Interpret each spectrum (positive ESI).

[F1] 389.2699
{[353.2483, 25] [C24H33O2+ (loss of 2 H2O)]  [325.2528, 100]  [307.2430, 25] [C23H31+ (loss of CH6O4)]  [213.1656, 37] [C16H21+]  [199.1495, 34] [C15H19+]  [159.1185, 27] [C12H15+]  [154.9338, 28]  [147.1183, 96] [C11H15+]  [145.1026, 63] [C11H13+]  [136.9232, 46]}
Identity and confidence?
The ion is C24H37O4+. (p = 1.00). RT = 344 s

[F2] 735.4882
{[278.2209, 20]  [277.2173, 100] [C18H29O2+]  [234.1945, 15]  [233.1912, 81] [C16H25O+]  [177.1135, 36] [C8H17O4+]  [165.0923, 25] [C10H13O2+]  [147.0819, 22] [C10H11O+]  [133.0873, 87] [C6H13O3+]  [121.0662, 20] [C8H9O+]  [89.0615, 45] [C4H9O2+]}
Which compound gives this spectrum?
Tentatively CCCCCCCCc1ccc(OCCOCCOCCOCCOCCOCCOCCOCCOCCOCCOCCOCCO)cc1 or a related isomer (C38H70O13, [M+H]+). (p = 0.51). RT = 399 s.
Ranked candidates for C38H70O13 [M+H]+: CC(C)(C)CC(C)(C)c1ccc(OCCOCCOCCOCCOCCOCCOCCOCCOCCOCCOCCOCCO)cc1: 30%; CCCCCCCCc1ccc(OCCOCCOCCOCCOCCOCCOCCOCCOCCOCCOCCOCCO)cc1: 16%; none of these: 54%

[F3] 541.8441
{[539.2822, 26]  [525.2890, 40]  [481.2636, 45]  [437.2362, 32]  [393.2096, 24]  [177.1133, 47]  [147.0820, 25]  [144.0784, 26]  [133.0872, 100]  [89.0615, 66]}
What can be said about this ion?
Low-mass fragments fit 89.0615 C4H9O2+. RT = 374 s

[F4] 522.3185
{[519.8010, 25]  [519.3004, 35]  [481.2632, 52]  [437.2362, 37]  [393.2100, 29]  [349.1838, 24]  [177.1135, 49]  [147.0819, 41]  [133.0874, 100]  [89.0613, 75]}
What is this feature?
Low-mass fragments fit 89.0613 C4H9O2+. RT = 372 s

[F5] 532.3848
{[403.2327, 41]  [277.2171, 100] [C18H29O2+ (piece *CCOCCOc1ccc(C(C)(C)CC(C)(C)C)cc1)]  [233.1912, 100] [C16H25O+ (piece *CCOc1ccc(C(C)(C)CC(C)(C)C)cc1)]  [209.1187, 29] [C12H17O3+]  [177.1140, 33]  [165.0925, 63] [C10H13O2+]  [147.0816, 29] [C10H11O+]  [133.0874, 87]  [121.0663, 60] [C8H9O+]  [89.0615, 45]}
Best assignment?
Likely CC(C)(C)CC(C)(C)c1ccc(OCCOCCOCCOCCOCCOCCOCCO)cc1 (C28H50O8, [M+NH4]+). Likely class: Benzene and substituted derivatives. (p = 0.76). RT = 405 s.
Ranked candidates for C28H50O8 [M+NH4]+: CC(C)(C)CC(C)(C)c1ccc(OCCOCCOCCOCCOCCOCCOCCO)cc1: 76%; none of these: 24%

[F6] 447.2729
{[447.2720, 100] [C24H40NaO6+ (precursor)]  [387.2508, 1]  [369.3008, 1]  [335.1494, 2] [C16H24NaO6+]  [213.0712, 1]  [197.0805, 1] [C8H14NaO4+]  [184.0693, 1]  [165.0924, 4] [C10H13O2+]  [154.0606, 1]}
Which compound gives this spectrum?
Likely formula C24H40O6 ([M+Na]+, ion C24H40NaO6+). (p = 0.76). RT = 438 s.
Ranked candidates for C24H40O6 [M+Na]+: CC(=O)OCCOCCOCCOCCOc1ccc(C(C)(C)CC(C)(C)C)cc1 (in silico): 16%; none of these: 84%

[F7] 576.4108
{[559.3830, 32]  [447.2587, 26]  [278.2205, 24]  [277.2173, 100] [C18H29O2+]  [233.1910, 82] [C16H25O+]  [177.1139, 36] [C8H17O4+]  [165.0925, 51] [C10H13O2+]  [133.0872, 87] [C6H13O3+]  [121.0662, 40] [C8H9O+]  [89.0614, 46] [C4H9O2+]}
Annotation?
Tentatively Anapoe-X-114, CC(C)(C)CC(C)(C)c1ccc(OCCOCCOCCOCCOCCOCCOCCOCCO)cc1 (C30H54O9, [M+NH4]+). (p = 0.59). RT = 405 s.
Ranked candidates for C30H54O9 [M+NH4]+: Anapoe-X-114, CC(C)(C)CC(C)(C)c1ccc(OCCOCCOCCOCCOCCOCCOCCOCCO)cc1: 59%; none of these: 41%

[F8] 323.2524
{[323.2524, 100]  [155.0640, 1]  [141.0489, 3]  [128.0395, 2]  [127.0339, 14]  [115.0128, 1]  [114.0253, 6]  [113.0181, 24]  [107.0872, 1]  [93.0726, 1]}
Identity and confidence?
Low-mass fragments fit 107.0872 C8H11+. Ranked ion formulas (unconfirmed): C19H35N2S+, score 0.23. RT = 419 s

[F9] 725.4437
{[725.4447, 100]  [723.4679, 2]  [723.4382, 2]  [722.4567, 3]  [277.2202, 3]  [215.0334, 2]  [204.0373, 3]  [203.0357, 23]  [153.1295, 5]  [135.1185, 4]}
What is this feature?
Low-mass fragments fit 153.1295 C10H17O+, 135.1185 C10H15+. RT = 445 s

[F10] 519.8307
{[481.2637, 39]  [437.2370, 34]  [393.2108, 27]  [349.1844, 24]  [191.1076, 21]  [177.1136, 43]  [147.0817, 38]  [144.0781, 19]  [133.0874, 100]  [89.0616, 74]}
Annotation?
Low-mass fragments fit 89.0616 C4H9O2+. RT = 372 s

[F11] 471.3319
{[278.2209, 12]  [277.2170, 53] [C18H29O2+]  [234.1947, 19]  [233.1911, 100] [C16H25O+]  [209.1183, 13] [C12H17O3+]  [165.0922, 55] [C10H13O2+]  [147.0818, 34] [C10H11O+]  [133.0875, 39]  [121.0662, 100] [C8H9O+]  [89.0615, 41]}
Identity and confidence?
Tentatively CC(C)(C)CC(C)(C)c1ccc(OCCOCCOCCOCCOCCOCCO)cc1 (C26H46O7, [M+H]+). Likely class: Benzene and substituted derivatives. (p = 0.64). RT = 400 s.
Ranked candidates for C26H46O7 [M+H]+: CC(C)(C)CC(C)(C)c1ccc(OCCOCCOCCOCCOCCOCCO)cc1: 64%; none of these: 36%

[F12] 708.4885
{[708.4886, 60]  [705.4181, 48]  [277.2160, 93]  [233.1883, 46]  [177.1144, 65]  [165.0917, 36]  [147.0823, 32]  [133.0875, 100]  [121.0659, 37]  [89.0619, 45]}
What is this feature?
Low-mass fragments fit 133.0875 C6H13O3+. RT = 412 s

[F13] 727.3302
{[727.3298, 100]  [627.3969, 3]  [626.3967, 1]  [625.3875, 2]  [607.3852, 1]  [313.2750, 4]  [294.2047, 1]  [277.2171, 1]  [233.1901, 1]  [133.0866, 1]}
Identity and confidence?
No confident match or formula. RT = 381 s

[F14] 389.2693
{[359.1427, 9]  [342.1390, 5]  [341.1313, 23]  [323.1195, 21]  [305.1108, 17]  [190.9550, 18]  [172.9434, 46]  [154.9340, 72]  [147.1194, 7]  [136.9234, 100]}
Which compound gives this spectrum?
Tentative composition C24H37O4+. A better scan would help confirm this. Much of the strong signal is not assigned to this ion. RT = 348 s

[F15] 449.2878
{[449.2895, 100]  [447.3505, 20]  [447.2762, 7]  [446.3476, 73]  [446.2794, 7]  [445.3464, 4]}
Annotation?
Tentative composition C24H42NaO6+. This ion alone may not settle the call. RT = 492 s

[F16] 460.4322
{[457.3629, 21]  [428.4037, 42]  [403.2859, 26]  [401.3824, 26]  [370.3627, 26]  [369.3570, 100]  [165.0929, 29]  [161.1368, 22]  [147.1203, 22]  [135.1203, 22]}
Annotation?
Not annotated. RT = 485 s

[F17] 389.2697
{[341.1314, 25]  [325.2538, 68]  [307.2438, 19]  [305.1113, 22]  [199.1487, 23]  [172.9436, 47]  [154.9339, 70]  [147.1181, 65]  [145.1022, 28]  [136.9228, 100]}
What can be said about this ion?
Tentative composition C24H37O4+. Much of the strong signal is not assigned to this ion. RT = 346 s

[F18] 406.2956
{[372.2623, 15]  [371.2583, 57]  [355.2621, 16]  [353.2457, 30]  [326.2552, 24]  [325.2541, 100] [C23H33O+ (loss of CH7NO3)]  [309.2572, 18]  [307.2425, 17] [C23H31+ (loss of CH9NO4)]  [147.1176, 36] [C11H15+]  [145.1035, 23] [C11H13+]}
Identity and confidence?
Likely formula C24H36O4 ([M+NH4]+, ion C24H40NO4+). A better scan would help confirm this. (p = 0.81). RT = 343 s.
Ranked candidates: 3,12-Diketocholanic acid, CC(CCC(=O)O)C1CCC2C3CCC4CC(=O)CCC4(C)C3CC(=O)C12C as [M+NH4]+: 40%; CC(CCC(N)=O)C1CCC2C3C(O)CC4CC(O)CCC4(C)C3CC(=O)C12C as [M+H]+: 3%; 7,12-Dioxo-5beta-cholan-24-oic acid, CC(CCC(=O)O)C1CCC2C3C(=O)CC4CCCCC4(C)C3CC(=O)C12C as [M+NH4]+: 3%; none of these: 54%

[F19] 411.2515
{[411.2507, 100] [C24H36NaO4+ (precursor)]  [355.2623, 1]  [344.1614, 1]  [309.2617, 3] [C23H33+]  [135.0779, 2]  [129.0558, 2] [C6H9O3+]  [120.0910, 3]  [119.0873, 36] [C9H11+]  [117.0705, 2] [C9H9+]  [107.0870, 4] [C8H11+]}
What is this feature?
Tentatively 3,12-Diketocholanic acid, CC(CCC(=O)O)C1CCC2C3CCC4CC(=O)CCC4(C)C3CC(=O)C12C (C24H36O4, [M+Na]+). A better scan would help confirm this. (p = 0.52). RT = 344 s.
Ranked candidates for C24H36O4 [M+Na]+: 3,12-Diketocholanic acid, CC(CCC(=O)O)C1CCC2C3CCC4CC(=O)CCC4(C)C3CC(=O)C12C: 52%; 3,7-Diketocholanic acid, CC(CCC(=O)O)C1CCC2C3C(=O)CC4CC(=O)CCC4(C)C3CCC12C: 9%; 3,6-Diketocholanic acid, CC(CCC(=O)O)C1CCC2C3CC(=O)C4CC(=O)CCC4(C)C3CCC12C: 7%; none of these: 32%

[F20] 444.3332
{[315.1798, 74]  [277.2180, 32]  [233.1912, 34] [C16H25O+]  [177.1128, 27]  [165.0926, 100] [C10H13O2+]  [135.0809, 31] [C9H11O+]  [133.0878, 63]  [122.0685, 25]  [121.0649, 100] [C8H9O+]  [89.0611, 46]}
What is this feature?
Tentatively CC(C)(C)CC(C)(C)c1ccc(OCCOCCOCCOCCOCCO)cc1 (C24H42O6, [M+NH4]+). (p = 0.64). RT = 410 s.
Ranked candidates for C24H42O6 [M+NH4]+: CC(C)(C)CC(C)(C)c1ccc(OCCOCCOCCOCCOCCO)cc1: 64%; CCCCCC(C)(C)c1ccc(OCCOCCOCCOCCOCCO)cc1: 4%; none of these: 32%

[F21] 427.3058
{[315.1812, 14] [C16H27O6+ (piece *c1ccc(OCCOCCOCCOCCOCCO)cc1)]  [277.2173, 26] [C18H29O2+ (piece *CCOCCOc1ccc(C(C)(C)CC(C)(C)C)cc1)]  [234.1941, 11]  [233.1912, 61] [C16H25O+ (piece *CCOc1ccc(C(C)(C)CC(C)(C)C)cc1)]  [209.1179, 11] [C12H17O3+]  [165.0922, 45] [C10H13O2+]  [147.0816, 24] [C10H11O+]  [133.0874, 26]  [121.0660, 100] [C8H9O+]  [89.0615, 25]}
What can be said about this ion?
Likely CC(C)(C)CC(C)(C)c1ccc(OCCOCCOCCOCCOCCO)cc1 (C24H42O6, [M+H]+). (p = 0.72). RT = 400 s.
Ranked candidates for C24H42O6 [M+H]+: CC(C)(C)CC(C)(C)c1ccc(OCCOCCOCCOCCOCCO)cc1: 72%; CCCCCC(C)(C)c1ccc(OCCOCCOCCOCCOCCO)cc1: 3%; none of these: 25%

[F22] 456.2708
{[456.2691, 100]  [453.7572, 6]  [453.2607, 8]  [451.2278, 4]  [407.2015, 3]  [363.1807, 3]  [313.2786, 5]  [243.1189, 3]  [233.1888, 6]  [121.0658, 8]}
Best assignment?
Not annotated. RT = 393 s

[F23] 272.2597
{[272.2608, 25] [C16H34NO2+ (precursor)]  [256.2551, 5]  [255.2512, 13]  [254.2486, 100] [C16H32NO+ (loss of H2O)]  [100.0771, 8] [C5H10NO+]}
Identity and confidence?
Likely formula C16H33NO2 ([M+H]+, ion C16H34NO2+). (p = 0.81). RT = 319 s.
Ranked candidates for C16H33NO2 [M+H]+: CCCCCCCCCCCCN1CCOC(O)C1 (in silico): 11%; none of these: 89%

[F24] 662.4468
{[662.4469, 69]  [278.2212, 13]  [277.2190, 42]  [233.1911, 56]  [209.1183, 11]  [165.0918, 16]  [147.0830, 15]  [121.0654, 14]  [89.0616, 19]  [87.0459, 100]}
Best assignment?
Low-mass fragments fit 89.0616 C4H9O2+, 87.0459 C4H7O2+. RT = 431 s

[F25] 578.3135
{[578.3124, 100] [C29H49NNaO7S+ (precursor)]  [575.3785, 1]  [520.3348, 1]  [519.3308, 4] [C28H48NaO7+ (loss of CHNS)]  [450.2841, 1]  [233.1901, 1] [C14H26NaO+]  [133.0881, 1]  [89.0628, 1]}
Identity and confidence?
Tentative composition C29H49NNaO7S+. This ion alone may not settle the call. (p = 0.74). RT = 444 s

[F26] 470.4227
{[470.4225, 100] [C28H56NO4+ (precursor)]  [453.4001, 2] [C28H53O4+ (loss of NH3)]  [387.3856, 5] [C24H51O3+ (loss of C4H5NO)]  [386.3787, 20]  [369.3567, 1] [C27H45+]  [233.1848, 1]  [147.0825, 2] [C10H11O+]  [133.0882, 2]  [121.0678, 1]  [85.0533, 2]}
What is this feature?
Tentative composition C28H56NO4+. A better scan would help confirm this. (p = 0.88). RT = 449 s

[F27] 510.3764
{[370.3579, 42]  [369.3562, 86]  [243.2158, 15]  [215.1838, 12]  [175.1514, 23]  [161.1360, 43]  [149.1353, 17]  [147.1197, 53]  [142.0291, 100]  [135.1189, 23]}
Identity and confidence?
Low-mass fragments fit 135.1189 C10H15+. RT = 478 s

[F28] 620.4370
{[603.4105, 29]  [540.0060, 59]  [277.2173, 100] [C18H29O2+]  [233.1915, 62] [C16H25O+]  [177.1141, 47] [C8H17O4+]  [165.0920, 40] [C10H13O2+]  [147.0817, 26] [C10H11O+]  [133.0877, 94] [C6H13O3+]  [121.0659, 32] [C8H9O+]  [89.0614, 45] [C4H9O2+]}
Identity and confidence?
Tentatively CCCCCCCCc1ccc(OCCOCCOCCOCCOCCOCCOCCOCCOCCO)cc1 or a related isomer (C32H58O10, [M+NH4]+). (p = 0.52). RT = 406 s.
Ranked candidates for C32H58O10 [M+NH4]+: Igepal CA, CC(C)(C)CC(C)(C)c1ccc(OCCOCCOCCOCCOCCOCCOCCOCCOCCO)cc1: 30%; CCCCCCCCc1ccc(OCCOCCOCCOCCOCCOCCOCCOCCOCCO)cc1: 13%; CC(C)CCCCCc1ccc(OCCOCCOCCOCCOCCOCCOCCOCCOCCO)cc1: 4%; none of these: 53%

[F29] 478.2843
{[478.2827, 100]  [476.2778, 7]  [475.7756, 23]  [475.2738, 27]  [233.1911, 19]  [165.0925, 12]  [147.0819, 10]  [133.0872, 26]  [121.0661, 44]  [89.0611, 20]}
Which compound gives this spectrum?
Low-mass fragments fit 89.0611 C4H9O2+. RT = 394 s

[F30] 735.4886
{[278.2206, 21]  [277.2172, 100] [C18H29O2+]  [234.1947, 15]  [233.1911, 80] [C16H25O+]  [177.1135, 38] [C8H17O4+]  [165.0922, 26] [C10H13O2+]  [147.0817, 21] [C10H11O+]  [133.0872, 87] [C6H13O3+]  [121.0662, 21] [C8H9O+]  [89.0614, 45] [C4H9O2+]}
Best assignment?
Tentatively CCCCCCCCc1ccc(OCCOCCOCCOCCOCCOCCOCCOCCOCCOCCOCCOCCO)cc1 or a related isomer (C38H70O13, [M+H]+). (p = 0.51). RT = 400 s.
Ranked candidates for C38H70O13 [M+H]+: CC(C)(C)CC(C)(C)c1ccc(OCCOCCOCCOCCOCCOCCOCCOCCOCCOCCOCCOCCO)cc1: 30%; CCCCCCCCc1ccc(OCCOCCOCCOCCOCCOCCOCCOCCOCCOCCOCCOCCO)cc1: 16%; none of these: 54%

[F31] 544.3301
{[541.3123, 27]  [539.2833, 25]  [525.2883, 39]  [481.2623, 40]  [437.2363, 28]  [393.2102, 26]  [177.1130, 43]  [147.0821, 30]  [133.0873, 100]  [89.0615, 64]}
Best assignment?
Low-mass fragments fit 89.0615 C4H9O2+. RT = 372 s

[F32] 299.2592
{[141.1289, 100] [C9H17O+]  [137.1358, 15]  [133.1023, 27] [C10H13+]  [123.1192, 50]  [121.1025, 16] [C9H13+]  [109.1022, 33] [C8H13+]  [107.0869, 15] [C8H11+]  [95.0873, 54] [C7H11+]  [81.0722, 34]  [71.0872, 22] [C5H11+]}
Identity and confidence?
Tentatively 10-Oxooctadecanoic acid, CCCCCCCCC(=O)CCCCCCCCC(=O)O (C18H34O3, [M+H]+). (p = 0.65). RT = 432 s.
Ranked candidates for C18H34O3 [M+H]+: 10-Oxooctadecanoic acid, CCCCCCCCC(=O)CCCCCCCCC(=O)O: 65%; none of these: 35%

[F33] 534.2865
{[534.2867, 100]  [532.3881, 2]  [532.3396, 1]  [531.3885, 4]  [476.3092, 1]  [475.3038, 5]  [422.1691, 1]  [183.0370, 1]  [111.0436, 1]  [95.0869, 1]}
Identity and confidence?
Tentative composition C27H45NNaO6S+. A better scan would help confirm this. RT = 447 s

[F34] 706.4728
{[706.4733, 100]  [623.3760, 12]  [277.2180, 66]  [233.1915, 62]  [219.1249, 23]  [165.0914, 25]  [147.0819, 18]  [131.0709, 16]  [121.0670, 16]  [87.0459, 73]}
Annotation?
Low-mass fragments fit 121.0670 C8H9O+, 87.0459 C4H7O2+. RT = 430 s

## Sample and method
Species: Homo sapiens
Acquired on: maXis
Preparation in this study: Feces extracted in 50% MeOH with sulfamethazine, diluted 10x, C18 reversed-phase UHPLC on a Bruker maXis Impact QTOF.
This injection: clinical group: HIV infection with opioid and methamphetamine addiction; method: C18 RP-UHPLC, Bruker maXis Impact; treatment: with buffer; material: feces; extract: 50% methanol
Data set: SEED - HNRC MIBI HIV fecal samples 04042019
Tags: CMI, SEED, HIV, fecal, Human
MassIVE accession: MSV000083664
